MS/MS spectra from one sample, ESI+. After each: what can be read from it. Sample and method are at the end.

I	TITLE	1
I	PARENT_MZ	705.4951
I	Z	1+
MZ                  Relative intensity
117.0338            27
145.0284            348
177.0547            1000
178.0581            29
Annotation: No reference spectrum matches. No formula scored well. Eluted at 9.1 min.

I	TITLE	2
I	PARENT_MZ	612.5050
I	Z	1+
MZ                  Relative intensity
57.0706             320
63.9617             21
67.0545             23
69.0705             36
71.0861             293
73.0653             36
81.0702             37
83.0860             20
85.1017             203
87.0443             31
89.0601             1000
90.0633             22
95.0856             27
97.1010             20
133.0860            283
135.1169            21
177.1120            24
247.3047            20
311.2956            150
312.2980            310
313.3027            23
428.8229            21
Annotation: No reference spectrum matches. No formula scored well. Fragments with one fitting formula: 133.0860 C6H13O3+, 89.0601 C4H9O2+, 85.1017 C6H13+, 71.0861 C5H11+. Possible markers: 133.0860 (polyethylene glycol unit), 89.0601 (polyethylene glycol unit). Eluted at 9.1 min.

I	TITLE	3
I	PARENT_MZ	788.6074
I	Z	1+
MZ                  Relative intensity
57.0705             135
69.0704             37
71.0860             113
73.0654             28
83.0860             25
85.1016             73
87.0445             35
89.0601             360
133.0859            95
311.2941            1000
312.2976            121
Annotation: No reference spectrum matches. No formula scored well. Fragments with one fitting formula: 133.0859 C6H13O3+, 89.0601 C4H9O2+, 85.1016 C6H13+, 71.0860 C5H11+. Possible markers: 89.0601 (polyethylene glycol unit). Eluted at 9.1 min.

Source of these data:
Source: Euphorbiaceae
MS platform: Q-Exactive Plus
Preparation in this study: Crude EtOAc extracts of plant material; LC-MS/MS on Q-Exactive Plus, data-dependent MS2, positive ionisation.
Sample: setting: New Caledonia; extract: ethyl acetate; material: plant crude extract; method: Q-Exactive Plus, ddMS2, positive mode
Title: New Caledonian Euphorbiaceae part2
